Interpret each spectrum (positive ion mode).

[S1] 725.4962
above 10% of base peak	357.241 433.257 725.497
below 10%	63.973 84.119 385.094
Best ion formula, uncertain: C44H69O8+. This ion alone may not settle the call. Retention 350 s.
Peak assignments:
725.497 = C44H69O8+ precursor
433.257 = C25H37O6+
357.241 = C23H33O3+

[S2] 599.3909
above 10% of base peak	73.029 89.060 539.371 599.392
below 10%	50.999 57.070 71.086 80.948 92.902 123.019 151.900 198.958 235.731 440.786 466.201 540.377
Best ion formula, uncertain: C34H56NaO7+. Retention 341 s.
Peak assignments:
599.392 = C34H56NaO7+ precursor
539.371 = C32H52NaO5+ (C2H4O2 lost)
73.029 = C3H5O2+
71.086 = C5H11+
57.070 = C4H9+
Candidates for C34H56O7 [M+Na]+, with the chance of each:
CC(=O)OC1CC2C(C)(CCC2(O)C2(C)CCC(C(C)(C)O)O2)C2(C)CCC3C(C)(C)C(OC(C)=O)CCC3(C)C12: 6%
CC(=O)OC1CC2C(CCC3(C)C(C4(C)CCC(C(C)(C)O)O4)C(O)CC23C)C2(C)CCC(OC(C)=O)C(C)(C)C12: 5%
CC(=O)OC1CC2C(C)(CCC3(C)C(C4(C)CCC(C(C)(C)O)O4)C(O)CC23C)C2CCC(OC(C)=O)C(C)(C)C12: 4%
other: 85%

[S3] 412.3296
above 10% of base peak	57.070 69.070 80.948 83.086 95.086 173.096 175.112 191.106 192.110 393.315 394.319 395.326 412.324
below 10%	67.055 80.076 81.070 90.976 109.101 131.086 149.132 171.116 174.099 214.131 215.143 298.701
Precursor loses H2O to 394.319. Fragments with one fitting formula: 171.116 C13H15+, 149.132 C11H17+, 131.086 C10H11+, 109.101 C8H13+, 95.086 C7H11+, 83.086 C6H11+, 81.070 C6H9+, 69.070 C5H9+, 67.055 C5H7+, 57.070 C4H9+. Retention 343 s.

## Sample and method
Source given for the study: environmental samples
MS platform: Q Exactive
Study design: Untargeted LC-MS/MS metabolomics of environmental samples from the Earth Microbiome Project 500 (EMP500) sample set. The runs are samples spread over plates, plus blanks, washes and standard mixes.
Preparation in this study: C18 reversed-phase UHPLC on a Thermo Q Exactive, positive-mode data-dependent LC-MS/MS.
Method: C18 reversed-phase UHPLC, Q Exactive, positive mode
Study: EMP 500 Metabolomics
